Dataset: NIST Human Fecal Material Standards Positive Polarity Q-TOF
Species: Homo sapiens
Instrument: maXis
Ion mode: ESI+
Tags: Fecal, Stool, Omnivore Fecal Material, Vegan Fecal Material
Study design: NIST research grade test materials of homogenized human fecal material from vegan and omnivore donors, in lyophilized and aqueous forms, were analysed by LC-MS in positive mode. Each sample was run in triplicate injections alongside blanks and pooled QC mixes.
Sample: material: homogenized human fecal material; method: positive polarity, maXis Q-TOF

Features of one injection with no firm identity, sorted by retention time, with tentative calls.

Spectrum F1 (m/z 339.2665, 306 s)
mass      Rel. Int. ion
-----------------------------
105.0678  20        C8H9+
107.0829  17
133.0987  16        C10H13+
159.1155  21        C12H15+ (C12H20O lost)
161.1300  19        C12H17+ (C12H18O lost)
171.1155  16        C13H15+ (C11H20O lost)
187.1458  19        C14H19+ (C10H16O lost)
213.1606  32        C16H21+ (C8H14O lost)
227.1777  17        C17H23+ (C7H12O lost)
282.2746  27
321.2570  100
322.2607  30
337.2366  32
339.2657  83        C24H35O+ (precursor)
Result: Ion formula probably C24H35O+.
Candidates for C24H34O [M+H]+, with the chance of each: CC12CCC3C(CCC4CC(=C5C=CC=C5)CCC43C)C1CCC2O, p=15% | C=C1CC2(C)C(CCC23OCCC3=CC)C2CCC3=CCCCC3C12, p=6% | C=C1CC2(CC)C(CCC23OCCC3=C)C2CCC3=CCCCC3C12, p=4% | other, p=75%

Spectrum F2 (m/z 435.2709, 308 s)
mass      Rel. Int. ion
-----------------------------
147.1147  4         C11H15+
161.1304  4         C12H17+
175.1447  3
215.1779  4         C16H23+
295.1504  4         C16H23O5+ (C9H16O lost)
333.2408  10        C21H33O3+ (C4H6O3 lost)
357.2397  4         C23H33O3+ (C2H6O3 lost)
357.2784  12
358.2808  4
375.2502  16        C23H35O4+ (C2H4O2 lost)
383.3292  4
397.3090  5
433.2572  10
435.2711  100       C25H39O6+ (precursor)
Result: Ion formula probably C25H39O6+. A better scan would help confirm this.

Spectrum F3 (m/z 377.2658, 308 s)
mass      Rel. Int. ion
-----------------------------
95.0837   25        C7H11+
107.0831  26        C8H11+
109.0993  26        C8H13+
121.0989  30        C9H13+
133.0991  28        C10H13+
135.1144  41        C10H15+
147.1146  43        C11H15+
149.1302  29        C11H17+
161.1306  37        C12H17+
175.1456  23        C13H19+
201.1623  21        C15H21+ (C8H16O4 lost)
215.1774  32        C16H23+ (C7H14O4 lost)
357.2780  90
377.2657  100       C23H37O4+ (precursor)
Result: Ion formula probably C23H37O4+.

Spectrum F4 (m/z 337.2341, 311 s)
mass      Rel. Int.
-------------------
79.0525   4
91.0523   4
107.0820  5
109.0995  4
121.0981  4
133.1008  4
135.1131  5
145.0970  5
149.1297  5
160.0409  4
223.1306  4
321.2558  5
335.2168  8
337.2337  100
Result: Ion formula probably C20H33O4+.

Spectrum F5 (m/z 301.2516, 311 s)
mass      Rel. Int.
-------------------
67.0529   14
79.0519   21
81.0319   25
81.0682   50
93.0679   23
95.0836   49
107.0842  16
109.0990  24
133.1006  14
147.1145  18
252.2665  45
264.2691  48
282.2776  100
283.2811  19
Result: Ion formula probably C21H33O+. Much of the strong signal is not assigned to this ion.

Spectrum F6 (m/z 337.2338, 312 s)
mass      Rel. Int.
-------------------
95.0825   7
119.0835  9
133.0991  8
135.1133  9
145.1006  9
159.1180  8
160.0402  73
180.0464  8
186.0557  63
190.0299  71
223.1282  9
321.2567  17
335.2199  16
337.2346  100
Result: Ion formula probably C20H33O4+. Much of the strong signal is not assigned to this ion.

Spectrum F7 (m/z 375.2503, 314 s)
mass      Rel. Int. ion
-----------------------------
95.0834   12        C7H11+
107.0834  10        C8H11+
119.0831  10        C9H11+
121.0989  14        C9H13+
133.0989  12        C10H13+
135.1148  19        C10H15+
147.1143  20        C11H15+
149.1301  13        C11H17+
161.1300  17        C12H17+
175.1460  12        C13H19+
215.1780  12        C16H23+ (C7H12O4 lost)
315.2284  12        C21H31O2+ (C2H4O2 lost)
357.2781  40
375.2502  100       C23H35O4+ (precursor)
Result: Ion formula probably C23H35O4+.

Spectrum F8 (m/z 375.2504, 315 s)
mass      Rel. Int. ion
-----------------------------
107.0840  17        C8H11+
109.0986  15        C8H13+
121.0987  17        C9H13+
133.0984  20        C10H13+
135.1146  25        C10H15+
147.1142  25        C11H15+
149.1305  20        C11H17+
159.1148  14        C12H15+
161.1299  24        C12H17+
175.1464  14        C13H19+
215.1769  18        C16H23+ (C7H12O4 lost)
357.2782  45
358.2827  14
375.2502  100       C23H35O4+ (precursor)
Result: Ion formula probably C23H35O4+.

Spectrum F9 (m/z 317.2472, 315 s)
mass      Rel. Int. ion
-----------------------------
79.0521   21        C6H7+
81.0321   32        C5H5O+
81.0682   46        C6H9+
93.0681   34        C7H9+
95.0834   43        C7H11+
105.0674  20        C8H9+
107.0835  19        C8H11+
109.0994  30        C8H13+
121.0992  22        C9H13+ (C12H20O2 lost)
131.0835  19        C10H11+ (C11H22O2 lost)
133.0994  20        C10H13+ (C11H20O2 lost)
135.0417  100       C8H7O2+ (C13H26 lost)
135.1151  21        C10H15+ (C11H18O2 lost)
153.1252  20        C10H17O+ (C11H16O lost)
Result: Ion formula C21H33O2+; adduct and structure open. A better scan would help confirm this.

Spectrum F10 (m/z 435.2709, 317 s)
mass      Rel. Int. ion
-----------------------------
147.1144  10        C11H15+
161.1302  10        C12H17+
201.1618  8         C15H21+
273.2204  8         C19H29O+ (C6H10O5 lost)
309.2537  11        C23H33+ (C2H6O6 lost)
327.2678  10
331.2231  8         C21H31O3+ (C4H8O3 lost)
333.2364  10        C21H33O3+ (C4H6O3 lost)
357.2763  9         C24H37O2+ (CH2O4 lost)
375.2502  16        C23H35O4+ (C2H4O2 lost)
383.3305  16
433.2556  56
433.3389  8
435.2717  100       C25H39O6+ (precursor)
Result: Ion formula probably C25H39O6+. A better scan would help confirm this.

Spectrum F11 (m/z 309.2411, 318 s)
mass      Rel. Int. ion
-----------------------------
79.0520   27
81.0685   57        C6H9+
91.0521   17        C7H7+
93.0687   45        C7H9+
95.0843   100       C7H11+
107.0818  27
109.0993  21        C8H13+
131.0471  17        C9H7O+ (C10H26O2 lost)
141.0675  98        C11H9+ (C8H24O3 lost)
169.0625  88
197.0581  34
199.0755  22
227.0672  39
293.2093  19        C18H29O3+ (CH4 lost)
Result: Ion formula C19H33O3+; adduct and structure open. A better scan would help confirm this.
Candidates for C19H34O4 [M+H-H2O]+, with the chance of each: Avocadyne Acetate, C#CCCCCCCCCCCCC(O)CC(O)COC(C)=O, p=10% | other, p=90%

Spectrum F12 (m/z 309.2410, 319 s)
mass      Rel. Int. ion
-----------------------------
79.0525   22        C6H7+
81.0679   63        C6H9+
93.0666   29
95.0840   67        C7H11+
105.0669  16
107.0828  13
109.0989  29        C8H13+
131.0474  18        C9H7O+ (C10H26O2 lost)
141.0677  98        C11H9+ (C8H24O3 lost)
169.0625  100
197.0571  22
199.0739  29
227.0688  44
293.2124  24
Result: Ion formula C19H33O3+; adduct and structure open. A better scan would help confirm this.
Candidates for C19H34O4 [M+H-H2O]+, with the chance of each: Avocadyne Acetate, C#CCCCCCCCCCCCC(O)CC(O)COC(C)=O, p=10% | other, p=90%

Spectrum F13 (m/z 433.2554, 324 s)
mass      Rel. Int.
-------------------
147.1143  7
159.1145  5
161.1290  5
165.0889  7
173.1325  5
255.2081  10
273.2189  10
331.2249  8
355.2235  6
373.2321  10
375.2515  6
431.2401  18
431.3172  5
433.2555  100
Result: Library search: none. Candidate ion formulas, none certain: C25H37O6+, score 0.40. Neutral losses: C2H4O2 to 373.2321.

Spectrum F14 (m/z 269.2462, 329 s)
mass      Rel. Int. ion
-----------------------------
67.0530   19        C5H7+
79.0526   27        C6H7+ (C11H26O2 lost)
81.0681   56        C6H9+ (C11H24O2 lost)
87.0415   23
91.0538   18        C7H7+ (C10H26O2 lost)
93.0680   42        C7H9+ (C10H24O2 lost)
95.0829   100
98.9820   13
105.0684  9         C8H9+ (C9H24O2 lost)
107.0830  36
109.0987  38        C8H13+ (C9H20O2 lost)
121.0993  59        C9H13+ (C8H20O2 lost)
135.1144  33        C10H15+ (C7H18O2 lost)
149.1314  18
Result: Ion formula C17H33O2+; adduct and structure open.

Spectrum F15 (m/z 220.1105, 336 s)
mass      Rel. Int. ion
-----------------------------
92.0477   30        C6H6N+ (C10H8 lost)
115.0521  40        C9H7+ (C7H7N lost)
116.0572  6
128.0599  71
129.0634  6
142.0630  21        C10H8N+ (C6H6 lost)
143.0707  100
144.0739  11
202.0764  7
203.0831  7         C16H11+ (NH3 lost)
204.0802  10
205.0858  9
218.0949  8
220.1102  57        C16H14N+ (precursor)
Result: [M+H]+ of C16H13N, probably N-phenyl-2H-naphthalen-1-imine, C1=Cc2ccccc2C(=Nc2ccccc2)C1.
Candidates for C16H13N [M+H]+, with the chance of each: N-phenyl-2H-naphthalen-1-imine, C1=Cc2ccccc2C(=Nc2ccccc2)C1, p=72% | N-phenyl-1H-naphthalen-2-imine, C1=Cc2ccccc2CC1=Nc1ccccc1, p=6% | other, p=22%

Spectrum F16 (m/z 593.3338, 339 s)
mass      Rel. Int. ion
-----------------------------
180.1001  36        C10H14NO2+
181.1035  4
299.1385  4         C22H19O+
301.1537  100
302.1569  19
303.1632  3
Result: Tentatively Urobilinogen, CCC1=C(C)C(Cc2[nH]c(Cc3[nH]c(CC4NC(=O)C(C)=C4CC)c(C)c3CCC(=O)O)c(CCC(=O)O)c2C)NC1=O (C33H44N4O6, [M+H]+). Likely class: Tetrapyrroles and derivatives. A better scan would help confirm this.
Candidates for C33H44N4O6 [M+H]+, with the chance of each: Urobilinogen, CCC1=C(C)C(Cc2[nH]c(Cc3[nH]c(CC4NC(=O)C(C)=C4CC)c(C)c3CCC(=O)O)c(CCC(=O)O)c2C)NC1=O, p=53% | other, p=47%

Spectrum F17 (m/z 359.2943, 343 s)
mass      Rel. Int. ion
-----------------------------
81.0682   51        C6H9+
93.0681   34        C7H9+
95.0829   68
107.0836  56        C8H11+
109.0992  52        C8H13+
121.0984  76
135.1150  90        C10H15+
147.1170  35
149.1308  100       C11H17+
161.1307  26        C12H17+ (C12H22O2 lost)
163.1449  30
175.1456  30        C13H19+ (C11H20O2 lost)
177.1251  28        C12H17O+ (C12H22O lost)
359.2934  36        C24H39O2+ (precursor)
Result: Tentatively Lithocholic acid, CC(CCC(=O)O)C1CCC2C3CCC4CC(O)CCC4(C)C3CCC12C (C24H40O3, [M+H-H2O]+). Likely class: Steroids and steroid derivatives.
Candidates for C24H40O3 [M+H-H2O]+, with the chance of each: Lithocholic acid, CC(CCC(=O)O)C1CCC2C3CCC4CC(O)CCC4(C)C3CCC12C, p=59% | CC(CCC(=O)O)C1CCC2C3CCC4CCCC(O)C4(C)C3CCC12C, p=4% | 7alpha-Hydroxy-5beta-cholan-24-oic Acid, CC(CCC(=O)O)C1CCC2C3C(O)CC4CCCCC4(C)C3CCC12C, p=3% | other, p=34%

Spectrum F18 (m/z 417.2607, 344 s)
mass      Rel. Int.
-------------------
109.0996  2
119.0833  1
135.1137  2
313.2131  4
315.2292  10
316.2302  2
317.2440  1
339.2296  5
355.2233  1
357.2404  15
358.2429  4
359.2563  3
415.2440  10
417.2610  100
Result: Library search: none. Candidate ion formulas, none certain: C23H38NaO5+, score 0.11. Low-mass fragments fit 109.0996 C8H13+.

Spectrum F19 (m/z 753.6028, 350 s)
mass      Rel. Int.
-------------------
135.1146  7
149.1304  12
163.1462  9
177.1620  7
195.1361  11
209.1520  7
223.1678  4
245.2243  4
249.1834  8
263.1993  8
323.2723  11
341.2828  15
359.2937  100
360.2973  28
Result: Ion formula C48H81O6+; adduct and structure open.

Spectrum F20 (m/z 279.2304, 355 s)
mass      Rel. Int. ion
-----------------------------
69.0692   24        C5H9+
79.0536   33        C6H7+
81.0681   59        C6H9+ (C12H22O2 lost)
83.0849   23        C6H11+ (C12H20O2 lost)
93.0687   40        C7H9+ (C11H22O2 lost)
95.0837   76        C7H11+ (C11H20O2 lost)
105.0680  33        C8H9+ (C10H22O2 lost)
109.0981  52
121.1001  39        C9H13+ (C9H18O2 lost)
123.1135  25
133.0988  28        C10H13+ (C8H18O2 lost)
147.1135  23
149.0214  100
149.1297  24        C11H17+ (C7H14O2 lost)
Result: Ion formula C18H31O2+; adduct and structure open. Likely class: Fatty Acyls.

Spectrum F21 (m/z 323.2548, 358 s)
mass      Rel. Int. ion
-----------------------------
83.0839   53        C6H11+
95.0838   64        C7H11+
97.0985   42
107.0835  73        C8H11+
109.0990  54        C8H13+
121.0990  79        C9H13+
135.1143  100       C10H15+ (C8H21NaO3 lost)
139.1094  57        C9H15O+ (C9H21NaO2 lost)
149.1296  78
153.1249  47        C10H17O+ (C8H19NaO2 lost)
163.1458  49        C12H19+ (C6H17NaO3 lost)
247.2413  62
265.2507  48        C18H33O+ (H3NaO2 lost)
323.2532  85        C18H36NaO3+ (precursor)
Result: Ion formula probably C18H36NaO3+.
Candidates for C18H36O3 [M+Na]+, with the chance of each: 18-hydroxyoctadecanoic acid, O=C(O)CCCCCCCCCCCCCCCCCO, p=24% | 10(S)-Hydroxyoctadecanoic acid, CCCCCCCCC(O)CCCCCCCCC(=O)O, p=11% | 9-hydroxy-octadecanoate, CCCCCCCCCC(O)CCCCCCCC(=O)O, p=4% | 11-Hydroxystearic acid, CCCCCCCC(O)CCCCCCCCCC(=O)O, p=4% | other, p=57%

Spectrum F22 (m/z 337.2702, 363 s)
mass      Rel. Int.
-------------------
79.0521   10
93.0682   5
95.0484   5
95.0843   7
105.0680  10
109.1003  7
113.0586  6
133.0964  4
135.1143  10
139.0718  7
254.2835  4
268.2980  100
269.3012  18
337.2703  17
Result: Ion formula C21H37O3+; adduct and structure open. A better scan would help confirm this. Much of the strong signal is not assigned to this ion.

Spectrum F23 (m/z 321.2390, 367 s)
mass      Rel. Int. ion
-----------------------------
67.0532   7         C5H7+
79.0525   7         C6H7+
81.0680   8         C6H9+
91.0524   8         C7H7+
93.0679   12        C7H9+
95.0472   47        C6H7O+
95.0837   9         C7H11+
105.0677  8         C8H9+
113.0574  100       C6H9O2+
114.0607  7
119.0835  6         C9H11+
131.0833  7         C10H11+ (C8H23NaO3 lost)
133.0989  7         C10H13+ (C8H21NaO3 lost)
321.2387  29        C18H34NaO3+ (precursor)
Result: Tentatively 10-Oxooctadecanoic acid, CCCCCCCCC(=O)CCCCCCCCC(=O)O (C18H34O3, [M+Na]+). Likely class: Fatty Acyls. This ion alone may not settle the call.

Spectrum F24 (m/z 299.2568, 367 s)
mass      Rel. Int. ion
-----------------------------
67.0531   19        C5H7+
71.0841   41        C5H11+
79.0528   21        C6H7+
81.0684   80        C6H9+
83.0833   19        C6H11+
95.0835   64        C7H11+
97.0986   21
105.0675  18        C8H9+ (C10H26O3 lost)
107.0837  38        C8H11+ (C10H24O3 lost)
109.0990  46        C8H13+ (C10H22O3 lost)
123.1143  59        C9H15+ (C9H20O3 lost)
133.0992  26        C10H13+ (C8H22O3 lost)
141.1249  100       C9H17O+ (C9H18O2 lost)
161.1308  18        C12H17+ (C6H18O3 lost)
Result: Tentatively 10-Oxooctadecanoic acid, CCCCCCCCC(=O)CCCCCCCCC(=O)O (C18H34O3, [M+H]+).
Candidates for C18H34O3 [M+H]+, with the chance of each: 10-Oxooctadecanoic acid, CCCCCCCCC(=O)CCCCCCCCC(=O)O, p=65% | other, p=35%

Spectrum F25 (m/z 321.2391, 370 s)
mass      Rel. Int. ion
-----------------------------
79.0528   11        C6H7+
81.0685   15        C6H9+
91.0518   10
93.0679   16        C7H9+
95.0472   44        C6H7O+
95.0834   24
105.0682  11        C8H9+
107.0836  13        C8H11+
109.0997  9         C8H13+
113.0574  100       C6H9O2+
121.0990  15        C9H13+
133.0994  10        C10H13+ (C8H21NaO3 lost)
135.1152  11        C10H15+ (C8H19NaO3 lost)
321.2397  27        C18H34NaO3+ (precursor)
Result: Tentatively 10-Oxooctadecanoic acid, CCCCCCCCC(=O)CCCCCCCCC(=O)O (C18H34O3, [M+Na]+). Likely class: Fatty Acyls. This ion alone may not settle the call.

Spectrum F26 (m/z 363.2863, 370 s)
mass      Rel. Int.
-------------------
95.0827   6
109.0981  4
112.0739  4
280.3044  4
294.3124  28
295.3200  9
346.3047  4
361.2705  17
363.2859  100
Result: Ion formula C21H40NaO3+; adduct and structure open. This ion alone may not settle the call.

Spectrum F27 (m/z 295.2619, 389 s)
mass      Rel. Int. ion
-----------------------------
81.0695   9         C6H9+
83.0852   7         C6H11+
87.0416   8
91.0528   9         C7H7+
93.0677   15        C7H9+
95.0469   49        C6H7O+
95.0842   18        C7H11+
109.0990  18        C8H13+ (C11H22O2 lost)
113.0573  100       C6H9O2+ (C13H26 lost)
121.1002  7         C9H13+ (C10H22O2 lost)
133.1004  9         C10H13+ (C9H22O2 lost)
147.1155  7         C11H15+ (C8H20O2 lost)
279.2667  10
295.2583  8         C19H35O2+ (precursor)
Result: Ion C19H35O2+, likely [M+H]+ of C19H34O2; structure open.

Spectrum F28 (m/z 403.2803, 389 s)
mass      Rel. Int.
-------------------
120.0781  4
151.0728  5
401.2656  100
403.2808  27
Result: Ion formula probably C23H40NaO4+. A better scan would help confirm this.

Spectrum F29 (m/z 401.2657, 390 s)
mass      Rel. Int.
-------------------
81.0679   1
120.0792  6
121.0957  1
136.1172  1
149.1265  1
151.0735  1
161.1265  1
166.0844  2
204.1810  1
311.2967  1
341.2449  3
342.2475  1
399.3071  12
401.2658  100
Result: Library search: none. No formula scored well.
